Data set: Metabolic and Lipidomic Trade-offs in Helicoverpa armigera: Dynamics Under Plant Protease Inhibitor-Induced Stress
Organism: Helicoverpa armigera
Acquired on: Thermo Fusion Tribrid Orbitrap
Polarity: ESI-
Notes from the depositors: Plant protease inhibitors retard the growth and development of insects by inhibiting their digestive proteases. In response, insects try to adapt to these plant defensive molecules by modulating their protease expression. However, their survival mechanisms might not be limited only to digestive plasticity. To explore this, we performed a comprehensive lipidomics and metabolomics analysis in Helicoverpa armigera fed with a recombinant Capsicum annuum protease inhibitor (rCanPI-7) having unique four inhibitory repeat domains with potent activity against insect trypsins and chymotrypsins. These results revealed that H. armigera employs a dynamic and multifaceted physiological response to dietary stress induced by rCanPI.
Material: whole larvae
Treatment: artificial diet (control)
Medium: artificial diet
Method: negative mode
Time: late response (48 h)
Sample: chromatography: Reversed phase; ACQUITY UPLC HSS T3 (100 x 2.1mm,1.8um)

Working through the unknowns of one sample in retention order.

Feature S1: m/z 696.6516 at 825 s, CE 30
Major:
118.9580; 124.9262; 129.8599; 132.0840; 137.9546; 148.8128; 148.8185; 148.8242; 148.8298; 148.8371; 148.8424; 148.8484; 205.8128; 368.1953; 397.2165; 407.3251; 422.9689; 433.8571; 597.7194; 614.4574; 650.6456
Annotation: Ion formula probably C43H86NO5-. Some main peaks are unassigned, so the spectrum may be mixed.

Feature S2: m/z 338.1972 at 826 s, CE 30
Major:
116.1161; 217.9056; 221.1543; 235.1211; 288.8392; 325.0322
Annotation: Ion formula probably C18H28NO5-. A better scan would help confirm this. (p = 0.73).
Annotated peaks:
221.1543 = C14H21O2-
235.1211 = C13H17NO3-•

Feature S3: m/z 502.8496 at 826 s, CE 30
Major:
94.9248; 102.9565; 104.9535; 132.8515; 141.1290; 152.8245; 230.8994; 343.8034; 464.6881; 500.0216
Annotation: Likely inorganic or metal-containing ion. (p = 0.80)

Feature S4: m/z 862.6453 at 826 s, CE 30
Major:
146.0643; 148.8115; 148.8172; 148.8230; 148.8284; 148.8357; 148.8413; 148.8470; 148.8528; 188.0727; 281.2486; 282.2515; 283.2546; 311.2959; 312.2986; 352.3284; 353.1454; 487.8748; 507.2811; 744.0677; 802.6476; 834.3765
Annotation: Ion formula probably C47H91NO10P-. What was isolated is the M+2 isotope of that ion.

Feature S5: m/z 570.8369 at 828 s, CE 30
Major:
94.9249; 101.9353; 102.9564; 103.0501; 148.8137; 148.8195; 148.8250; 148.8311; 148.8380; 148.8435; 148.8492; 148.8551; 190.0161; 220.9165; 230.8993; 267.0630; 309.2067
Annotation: Likely inorganic or metal-containing ion. (p = 0.80)

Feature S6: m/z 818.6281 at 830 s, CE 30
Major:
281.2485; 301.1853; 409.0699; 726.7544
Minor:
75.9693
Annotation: Likely the lipid PC O-36:1 (C44H88NO7P, [M+HCOO]-). (p = 0.81).
Annotated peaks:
281.2485 = C18H33O2-
301.1853 = C22H23N-•

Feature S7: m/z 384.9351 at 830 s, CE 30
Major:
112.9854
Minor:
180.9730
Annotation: Probably not a sample metabolite as such: salt cluster ion, C6O6F9Na2-. (p = 0.96)

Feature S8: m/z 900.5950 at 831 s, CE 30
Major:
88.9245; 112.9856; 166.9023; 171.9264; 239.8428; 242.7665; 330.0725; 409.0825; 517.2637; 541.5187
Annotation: Ion formula probably C46H88NNaO12P-. Another ion of the same compound would help confirm this. (p = 0.76).
Annotated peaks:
112.9856 = C2H2NaO4-
330.0725 = C11H18NNaO7P-
541.5187 = C34H69O4-
